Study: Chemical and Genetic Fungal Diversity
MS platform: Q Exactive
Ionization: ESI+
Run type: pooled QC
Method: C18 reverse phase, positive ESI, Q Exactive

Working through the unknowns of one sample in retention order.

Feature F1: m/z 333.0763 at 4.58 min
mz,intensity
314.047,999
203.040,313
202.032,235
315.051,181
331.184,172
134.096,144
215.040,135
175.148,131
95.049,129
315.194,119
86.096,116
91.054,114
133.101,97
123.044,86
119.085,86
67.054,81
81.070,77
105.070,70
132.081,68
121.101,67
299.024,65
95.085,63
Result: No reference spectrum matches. No formula scored well. By mass alone: 134.096 C9H12N+, 132.081 C9H10N+, 121.101 C9H13+, 119.085 C9H11+, 105.070 C8H9+, 95.085 C7H11+, 91.054 C7H7+, 86.096 C5H12N+, 81.070 C6H9+, 67.054 C5H7+.

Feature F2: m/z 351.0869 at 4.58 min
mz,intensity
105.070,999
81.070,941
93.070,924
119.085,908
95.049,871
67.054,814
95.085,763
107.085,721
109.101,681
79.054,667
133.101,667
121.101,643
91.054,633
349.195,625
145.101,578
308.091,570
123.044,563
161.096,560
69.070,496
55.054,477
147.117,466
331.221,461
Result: Ion formula C20H15O6+; adduct and structure open. Another ion of the same compound would help confirm this.

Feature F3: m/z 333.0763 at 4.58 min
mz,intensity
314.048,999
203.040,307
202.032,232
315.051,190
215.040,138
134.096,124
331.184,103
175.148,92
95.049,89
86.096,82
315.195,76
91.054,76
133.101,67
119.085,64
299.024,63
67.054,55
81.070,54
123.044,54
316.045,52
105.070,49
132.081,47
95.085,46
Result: Ion formula probably C20H13O5+. A better scan would help confirm this. Some main peaks are unassigned, so the spectrum may be mixed.

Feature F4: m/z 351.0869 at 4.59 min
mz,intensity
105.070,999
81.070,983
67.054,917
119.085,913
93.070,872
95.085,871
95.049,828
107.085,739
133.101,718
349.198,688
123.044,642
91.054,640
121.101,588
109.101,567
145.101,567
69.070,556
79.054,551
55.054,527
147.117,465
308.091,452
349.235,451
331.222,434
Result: Ion formula probably C20H15O6+. A better scan would help confirm this.

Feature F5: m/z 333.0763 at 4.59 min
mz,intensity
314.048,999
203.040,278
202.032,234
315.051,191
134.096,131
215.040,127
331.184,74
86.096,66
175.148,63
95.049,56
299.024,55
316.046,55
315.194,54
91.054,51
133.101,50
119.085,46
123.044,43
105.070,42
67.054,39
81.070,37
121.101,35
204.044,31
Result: Ion formula probably C20H13O5+. A better scan would help confirm this. Some main peaks are unassigned, so the spectrum may be mixed.

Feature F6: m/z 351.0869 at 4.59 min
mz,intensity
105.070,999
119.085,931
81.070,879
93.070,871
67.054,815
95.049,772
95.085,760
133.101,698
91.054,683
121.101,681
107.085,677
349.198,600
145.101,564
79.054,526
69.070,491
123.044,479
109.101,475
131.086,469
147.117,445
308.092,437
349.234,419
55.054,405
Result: Ion formula probably C20H15O6+. Another ion of the same compound would help confirm this.

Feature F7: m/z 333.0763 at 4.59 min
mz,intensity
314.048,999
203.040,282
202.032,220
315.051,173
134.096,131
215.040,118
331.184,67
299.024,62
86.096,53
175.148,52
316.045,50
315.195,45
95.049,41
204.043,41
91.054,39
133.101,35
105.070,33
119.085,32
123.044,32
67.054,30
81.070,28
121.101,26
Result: Ion formula probably C20H13O5+. A better scan would help confirm this. Some main peaks are unassigned, so the spectrum may be mixed.

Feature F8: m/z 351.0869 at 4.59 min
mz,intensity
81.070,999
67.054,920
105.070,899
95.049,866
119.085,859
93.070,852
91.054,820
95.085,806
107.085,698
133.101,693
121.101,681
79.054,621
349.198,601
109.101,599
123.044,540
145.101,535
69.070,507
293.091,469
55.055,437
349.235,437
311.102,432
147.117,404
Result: Ion formula C20H15O6+; adduct and structure open. A better scan would help confirm this.

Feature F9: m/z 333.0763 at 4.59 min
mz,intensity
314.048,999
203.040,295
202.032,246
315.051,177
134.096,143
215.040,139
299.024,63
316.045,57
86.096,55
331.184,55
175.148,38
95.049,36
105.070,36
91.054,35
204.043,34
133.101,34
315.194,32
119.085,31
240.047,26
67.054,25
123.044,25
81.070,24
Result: Ion formula probably C20H13O5+. A better scan would help confirm this. Some main peaks are unassigned, so the spectrum may be mixed.

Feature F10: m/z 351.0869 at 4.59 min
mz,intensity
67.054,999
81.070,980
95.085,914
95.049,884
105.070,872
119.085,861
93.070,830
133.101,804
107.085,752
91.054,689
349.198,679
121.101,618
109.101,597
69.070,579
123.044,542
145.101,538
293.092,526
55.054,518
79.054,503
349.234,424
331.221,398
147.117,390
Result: Ion formula probably C20H15O6+. Another ion of the same compound would help confirm this.

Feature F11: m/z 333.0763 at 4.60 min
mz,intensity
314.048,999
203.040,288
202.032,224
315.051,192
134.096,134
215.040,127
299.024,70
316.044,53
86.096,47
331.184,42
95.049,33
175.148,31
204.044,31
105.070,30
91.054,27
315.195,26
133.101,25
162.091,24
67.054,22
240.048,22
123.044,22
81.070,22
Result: Reads as iron adduct ion (FeC16H21O4+).

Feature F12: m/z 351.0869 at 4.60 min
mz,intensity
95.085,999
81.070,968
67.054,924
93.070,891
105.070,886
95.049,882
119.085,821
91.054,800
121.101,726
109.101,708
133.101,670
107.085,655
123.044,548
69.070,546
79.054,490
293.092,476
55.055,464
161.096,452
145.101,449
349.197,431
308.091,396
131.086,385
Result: Ion formula probably C20H15O6+. A better scan would help confirm this.

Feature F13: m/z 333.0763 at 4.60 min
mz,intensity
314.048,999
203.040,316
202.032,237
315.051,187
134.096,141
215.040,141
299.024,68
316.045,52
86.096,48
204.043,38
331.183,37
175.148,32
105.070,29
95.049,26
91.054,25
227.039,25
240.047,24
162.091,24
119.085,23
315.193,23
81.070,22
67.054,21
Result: Reads as iron adduct ion (FeC16H21O4+).

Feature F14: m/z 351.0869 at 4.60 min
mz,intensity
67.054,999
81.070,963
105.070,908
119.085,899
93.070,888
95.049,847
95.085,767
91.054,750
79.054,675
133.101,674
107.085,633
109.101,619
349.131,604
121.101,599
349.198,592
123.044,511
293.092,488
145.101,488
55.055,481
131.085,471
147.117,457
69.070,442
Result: Ion formula probably C20H15O6+. A better scan would help confirm this.

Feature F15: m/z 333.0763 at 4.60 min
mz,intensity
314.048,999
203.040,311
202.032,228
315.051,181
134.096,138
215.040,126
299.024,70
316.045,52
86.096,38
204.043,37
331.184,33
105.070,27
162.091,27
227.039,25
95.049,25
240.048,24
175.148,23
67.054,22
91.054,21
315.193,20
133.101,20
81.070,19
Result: Ion formula probably C20H13O5+. A better scan would help confirm this. Some main peaks are unassigned, so the spectrum may be mixed.
